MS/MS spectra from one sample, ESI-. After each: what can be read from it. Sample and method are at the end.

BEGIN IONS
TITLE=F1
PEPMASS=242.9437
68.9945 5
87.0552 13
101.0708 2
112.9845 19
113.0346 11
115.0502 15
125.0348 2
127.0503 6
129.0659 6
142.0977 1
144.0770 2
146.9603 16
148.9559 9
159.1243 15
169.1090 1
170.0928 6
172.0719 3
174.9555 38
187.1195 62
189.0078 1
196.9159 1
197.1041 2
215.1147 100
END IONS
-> Not annotated. The spectrum may be mixed. Eluted at 19.7 min. CE 30.

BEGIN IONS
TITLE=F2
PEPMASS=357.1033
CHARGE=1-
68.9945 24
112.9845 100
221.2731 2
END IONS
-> Best ion formula, uncertain: C12H21O12-. Much of the strong signal is not assigned to this ion. Eluted at 19.7 min. CE 30.

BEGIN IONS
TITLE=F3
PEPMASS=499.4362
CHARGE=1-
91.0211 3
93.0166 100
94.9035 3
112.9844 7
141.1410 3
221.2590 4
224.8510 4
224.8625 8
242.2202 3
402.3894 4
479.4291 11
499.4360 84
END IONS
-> Ion formula C30H59O5-; adduct and structure open. This ion alone may not settle the call. Much of the strong signal is not assigned to this ion. Eluted at 19.7 min. CE 30.

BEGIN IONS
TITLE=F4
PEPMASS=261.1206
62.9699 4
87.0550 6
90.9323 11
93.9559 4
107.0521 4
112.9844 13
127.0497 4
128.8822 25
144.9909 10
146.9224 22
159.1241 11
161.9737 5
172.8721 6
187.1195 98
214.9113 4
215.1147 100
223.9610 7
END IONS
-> Best ion formula, uncertain: C9H17N4O5-. Eluted at 19.7 min. CE 30.
Assigned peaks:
  159.1241 C6H15N4O- (loss of C3H2O4)
  187.1195 C7H15N4O2- (loss of C2H2O3)
  215.1147 C8H15N4O3- (loss of CH2O2)

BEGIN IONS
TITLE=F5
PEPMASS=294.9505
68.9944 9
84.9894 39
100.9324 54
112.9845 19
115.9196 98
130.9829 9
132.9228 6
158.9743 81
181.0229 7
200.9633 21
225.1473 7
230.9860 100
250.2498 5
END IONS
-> Likely inorganic or metal-containing ion. Eluted at 19.7 min. CE 30.

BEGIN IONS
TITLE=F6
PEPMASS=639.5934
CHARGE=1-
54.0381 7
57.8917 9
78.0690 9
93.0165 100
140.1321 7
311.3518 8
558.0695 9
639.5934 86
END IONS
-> Best ion formula, uncertain: C40H79O5-. This ion alone may not settle the call. Much of the strong signal is not assigned to this ion. Eluted at 19.7 min. CE 30.

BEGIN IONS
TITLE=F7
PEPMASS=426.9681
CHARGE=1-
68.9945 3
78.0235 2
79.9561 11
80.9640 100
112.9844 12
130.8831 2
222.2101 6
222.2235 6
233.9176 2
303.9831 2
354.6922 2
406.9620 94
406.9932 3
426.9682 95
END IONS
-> Likely inorganic or metal-containing ion. Eluted at 19.7 min. CE 30.

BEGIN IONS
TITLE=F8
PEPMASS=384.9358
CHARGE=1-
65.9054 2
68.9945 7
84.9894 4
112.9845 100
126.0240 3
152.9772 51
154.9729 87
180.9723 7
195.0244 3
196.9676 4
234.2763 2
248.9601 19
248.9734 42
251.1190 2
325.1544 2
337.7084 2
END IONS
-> Likely inorganic or metal-containing ion. Eluted at 19.7 min. CE 30.

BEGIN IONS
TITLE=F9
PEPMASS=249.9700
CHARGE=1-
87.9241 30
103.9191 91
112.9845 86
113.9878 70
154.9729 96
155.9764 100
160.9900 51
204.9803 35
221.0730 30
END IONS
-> Likely inorganic or metal-containing ion. The spectrum may be mixed. Eluted at 19.7 min. CE 30.

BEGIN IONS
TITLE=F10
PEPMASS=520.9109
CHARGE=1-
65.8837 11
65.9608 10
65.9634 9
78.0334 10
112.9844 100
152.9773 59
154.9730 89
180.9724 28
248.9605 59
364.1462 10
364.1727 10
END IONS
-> Likely inorganic or metal-containing ion. Eluted at 19.7 min. CE 30.

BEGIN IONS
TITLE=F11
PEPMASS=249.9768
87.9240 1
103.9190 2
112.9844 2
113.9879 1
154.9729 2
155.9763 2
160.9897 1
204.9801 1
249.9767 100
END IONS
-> Likely inorganic or metal-containing ion. Eluted at 19.7 min. CE 30.

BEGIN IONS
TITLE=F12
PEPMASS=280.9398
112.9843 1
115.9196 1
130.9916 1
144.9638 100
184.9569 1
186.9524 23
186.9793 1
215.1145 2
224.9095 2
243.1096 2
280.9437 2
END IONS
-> Likely inorganic or metal-containing ion. Eluted at 19.7 min. CE 30.

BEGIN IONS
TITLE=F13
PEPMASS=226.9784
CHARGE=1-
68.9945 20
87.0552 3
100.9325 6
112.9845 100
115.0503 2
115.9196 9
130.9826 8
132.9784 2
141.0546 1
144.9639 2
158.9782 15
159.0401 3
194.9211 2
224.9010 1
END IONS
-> Likely inorganic or metal-containing ion. Eluted at 19.7 min. CE 30.

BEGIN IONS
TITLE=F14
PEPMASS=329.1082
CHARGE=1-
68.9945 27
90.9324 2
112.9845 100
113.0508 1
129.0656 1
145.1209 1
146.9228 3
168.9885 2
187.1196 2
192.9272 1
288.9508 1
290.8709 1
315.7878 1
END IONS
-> Ion C10H16F3N4O5-, likely [M+CF3COO]- of C8H16N4O3; structure open. Class: Carboxylic acids and derivatives. This ion alone may not settle the call. Eluted at 19.7 min. CE 30.
Assigned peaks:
  112.9845 C2F3O2-

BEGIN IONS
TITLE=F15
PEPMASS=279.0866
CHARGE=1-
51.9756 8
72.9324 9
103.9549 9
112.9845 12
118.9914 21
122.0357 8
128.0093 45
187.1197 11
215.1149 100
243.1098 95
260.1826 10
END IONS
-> Losses from the precursor: HCl to 243.1098. Eluted at 19.7 min. CE 30.

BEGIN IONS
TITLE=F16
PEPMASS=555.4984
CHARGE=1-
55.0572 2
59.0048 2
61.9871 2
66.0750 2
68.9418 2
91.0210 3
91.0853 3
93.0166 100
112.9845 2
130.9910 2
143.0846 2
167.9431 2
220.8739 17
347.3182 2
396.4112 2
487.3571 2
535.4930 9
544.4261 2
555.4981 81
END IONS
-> Best ion formula, uncertain: C34H67O5-. This ion alone may not settle the call. Much of the strong signal is not assigned to this ion. Eluted at 19.7 min. CE 30.

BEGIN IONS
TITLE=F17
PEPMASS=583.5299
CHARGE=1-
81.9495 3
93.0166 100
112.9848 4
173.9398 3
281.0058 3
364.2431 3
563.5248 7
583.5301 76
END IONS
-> Best ion formula, uncertain: C36H71O5-. This ion alone may not settle the call. Much of the strong signal is not assigned to this ion. Eluted at 19.7 min. CE 30.

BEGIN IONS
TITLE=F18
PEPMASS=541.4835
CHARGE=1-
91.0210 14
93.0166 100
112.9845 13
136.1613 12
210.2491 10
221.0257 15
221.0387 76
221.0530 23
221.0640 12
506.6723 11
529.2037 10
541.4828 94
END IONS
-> Ion formula C33H65O5-; adduct and structure open. This ion alone may not settle the call. Much of the strong signal is not assigned to this ion. Eluted at 19.7 min. CE 30.

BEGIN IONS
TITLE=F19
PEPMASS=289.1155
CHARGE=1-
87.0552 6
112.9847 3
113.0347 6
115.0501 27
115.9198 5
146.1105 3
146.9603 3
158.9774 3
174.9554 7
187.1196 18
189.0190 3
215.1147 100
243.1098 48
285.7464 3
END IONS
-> Best ion formula, uncertain: C10H17N4O6-. Class: Carboxylic acids and derivatives. Eluted at 19.7 min. CE 30.
Assigned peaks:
  113.0347 C4H5N2O2- (loss of C6H12N2O4)
  187.1196 C7H15N4O2- (loss of C3H2O4)
  215.1147 C8H15N4O3- (loss of C2H2O3)
  243.1098 C9H15N4O4- (loss of CH2O2)

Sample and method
Instrument: Thermo Q Exactive HF-X Orbitrap
Method: reversed phase C30, polarity switching
Run type: pooled QC
Sample metadata: sec fraction: QC Pool; material: Blood (plasma); chromatography: Reversed phase; Thermo Accucore C30 (150 x 2.1 mm, 2.6 µm); sample source: Plasma VLDL Fraction
Study: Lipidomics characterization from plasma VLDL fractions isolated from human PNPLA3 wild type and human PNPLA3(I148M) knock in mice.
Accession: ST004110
